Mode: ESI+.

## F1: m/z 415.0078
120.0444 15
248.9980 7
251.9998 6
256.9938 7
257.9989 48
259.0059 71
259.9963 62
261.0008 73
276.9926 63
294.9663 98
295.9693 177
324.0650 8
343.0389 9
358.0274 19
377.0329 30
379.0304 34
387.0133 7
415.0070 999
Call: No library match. Candidate ion formulas, none certain: C14H11N2O11S+, score 0.09. Mass differences fit HCl to 379.0304. Observed at 256 s.

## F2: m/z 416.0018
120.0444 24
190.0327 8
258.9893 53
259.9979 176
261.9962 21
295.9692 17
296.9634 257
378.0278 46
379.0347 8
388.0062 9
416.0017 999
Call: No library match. Candidate ion formulas, none certain: C16H15ClNO6S2+, score 0.10. Observed at 256 s.

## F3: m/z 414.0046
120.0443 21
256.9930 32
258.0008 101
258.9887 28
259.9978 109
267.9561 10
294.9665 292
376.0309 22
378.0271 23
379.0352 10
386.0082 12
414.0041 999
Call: Best ion formula, uncertain: C20H12Cl2N3OS+. The selected precursor is its M+2 isotope peak. Observed at 257 s.

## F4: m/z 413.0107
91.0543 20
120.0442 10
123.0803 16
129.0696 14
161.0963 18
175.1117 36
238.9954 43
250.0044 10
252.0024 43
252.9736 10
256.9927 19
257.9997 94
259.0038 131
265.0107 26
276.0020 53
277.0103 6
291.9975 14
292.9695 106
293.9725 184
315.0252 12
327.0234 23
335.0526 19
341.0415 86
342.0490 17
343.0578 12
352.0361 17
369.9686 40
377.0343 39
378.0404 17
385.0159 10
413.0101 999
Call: Ion formula C20H12Cl2N3OS+; adduct and structure open. The selected precursor is its M+1 isotope peak. Observed at 258 s.

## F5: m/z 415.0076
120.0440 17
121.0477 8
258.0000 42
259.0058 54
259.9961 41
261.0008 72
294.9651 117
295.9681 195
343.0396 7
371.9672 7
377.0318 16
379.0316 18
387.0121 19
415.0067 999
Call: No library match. Candidate ion formulas, none certain: C14H11N2O11S+, score 0.11. Observed at 259 s.

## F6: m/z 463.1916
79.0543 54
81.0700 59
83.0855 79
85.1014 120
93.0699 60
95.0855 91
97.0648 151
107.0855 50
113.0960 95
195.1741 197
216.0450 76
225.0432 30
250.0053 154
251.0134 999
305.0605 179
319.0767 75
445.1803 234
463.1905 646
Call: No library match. Candidate ion formulas, none certain: C19H31N2O11+, score 0.80; C21H36O7PS+, score 0.08. The first would be C19H30N2O11 as [M+H]+. Under C19H31N2O11+: peaks explained: 445.1803 C19H29N2O10+, 319.0767 C11H15N2O9+, 305.0605 C10H13N2O9+, 195.1741 C13H23O+, 113.0960 C7H13O+, 107.0855 C8H11+, 97.0648 C6H9O+, 95.0855 C7H11+, 93.0699 C7H9+, 85.1014 C6H13+, 83.0855 C6H11+, 81.0700 C6H9+, 79.0543 C6H7+. Mass differences fit H2O to 445.1803. Observed at 259 s.

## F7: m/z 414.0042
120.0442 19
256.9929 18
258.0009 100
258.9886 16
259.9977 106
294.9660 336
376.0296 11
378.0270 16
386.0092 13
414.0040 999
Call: Ion formula C20H12Cl2N3OS+; adduct and structure open. The selected precursor is its M+2 isotope peak. Observed at 259 s.

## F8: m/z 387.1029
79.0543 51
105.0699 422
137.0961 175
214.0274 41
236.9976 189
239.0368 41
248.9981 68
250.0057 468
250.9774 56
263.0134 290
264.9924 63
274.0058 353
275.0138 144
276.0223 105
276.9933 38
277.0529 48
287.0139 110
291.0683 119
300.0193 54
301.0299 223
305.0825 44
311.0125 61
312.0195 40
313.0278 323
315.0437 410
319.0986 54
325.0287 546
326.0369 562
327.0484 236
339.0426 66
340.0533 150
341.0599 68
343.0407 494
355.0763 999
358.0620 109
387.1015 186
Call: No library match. Candidate ion formulas, none certain: C24H16FO4+, score 0.38. Mass differences fit CH4O to 355.0763. Fragments with one fitting formula: 137.0961 C9H13O+, 105.0699 C8H9+, 79.0543 C6H7+. Observed at 261 s.

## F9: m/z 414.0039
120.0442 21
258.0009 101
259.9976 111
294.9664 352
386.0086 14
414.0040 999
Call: Ion formula C20H12Cl2N3OS+; adduct and structure open. The selected precursor is its M+2 isotope peak. Observed at 262 s.

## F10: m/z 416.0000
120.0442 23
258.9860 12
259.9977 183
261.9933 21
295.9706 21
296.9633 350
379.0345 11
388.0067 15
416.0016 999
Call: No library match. No confident formula. Observed at 262 s.

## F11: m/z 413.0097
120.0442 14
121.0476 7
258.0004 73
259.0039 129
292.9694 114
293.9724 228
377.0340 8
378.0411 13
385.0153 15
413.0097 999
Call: Ion formula C20H12Cl2N3OS+; adduct and structure open. The selected precursor is its M+1 isotope peak. Observed at 262 s.

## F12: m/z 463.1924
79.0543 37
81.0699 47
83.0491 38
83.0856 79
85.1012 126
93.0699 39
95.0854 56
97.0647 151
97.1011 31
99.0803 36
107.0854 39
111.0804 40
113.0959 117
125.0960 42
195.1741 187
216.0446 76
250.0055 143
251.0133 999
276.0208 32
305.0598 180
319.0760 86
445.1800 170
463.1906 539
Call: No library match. Candidate ion formulas, none certain: C19H31N2O11+, score 0.83. The first would be C19H30N2O11 as [M+H]+. Under C19H31N2O11+: peaks explained: 445.1800 C19H29N2O10+, 319.0760 C11H15N2O9+, 305.0598 C10H13N2O9+, 195.1741 C13H23O+, 125.0960 C8H13O+, 113.0959 C7H13O+, 111.0804 C7H11O+, 97.0647 C6H9O+, 95.0854 C7H11+, 85.1012 C6H13+, 83.0856 C6H11+, 81.0699 C6H9+. Observed at 263 s.

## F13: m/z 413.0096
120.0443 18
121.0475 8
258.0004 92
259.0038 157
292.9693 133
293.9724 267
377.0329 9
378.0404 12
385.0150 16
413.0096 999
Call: Ion formula C20H12Cl2N3OS+; adduct and structure open. The selected precursor is its M+1 isotope peak. Observed at 265 s.

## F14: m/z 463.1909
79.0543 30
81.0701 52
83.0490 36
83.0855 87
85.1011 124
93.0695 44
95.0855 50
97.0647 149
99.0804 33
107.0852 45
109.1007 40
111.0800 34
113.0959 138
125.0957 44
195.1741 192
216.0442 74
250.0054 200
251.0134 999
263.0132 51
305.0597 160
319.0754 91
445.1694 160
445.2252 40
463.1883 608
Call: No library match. No confident formula. Fragments with one fitting formula: 97.0647 C6H9O+, 95.0855 C7H11+, 85.1011 C6H13+, 83.0855 C6H11+, 81.0701 C6H9+. Observed at 266 s.

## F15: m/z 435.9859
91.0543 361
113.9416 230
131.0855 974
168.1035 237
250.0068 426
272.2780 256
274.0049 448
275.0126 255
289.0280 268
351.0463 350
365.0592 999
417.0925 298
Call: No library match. No confident formula. Fragments with one fitting formula: 131.0855 C10H11+, 91.0543 C7H7+. Commonly read as 91.0543 (benzyl or tropylium), though other structures fit. Observed at 266 s.

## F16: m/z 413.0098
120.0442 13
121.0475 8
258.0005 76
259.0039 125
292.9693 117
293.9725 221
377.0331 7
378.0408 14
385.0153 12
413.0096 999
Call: Ion formula C20H12Cl2N3OS+; adduct and structure open. The selected precursor is its M+1 isotope peak. Observed at 267 s.

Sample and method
Sample origin: Pseudomonas
Instrument: Q Exactive
Fraction: 21
Method: collision energy 40
Study: Fractions Pseudomonas
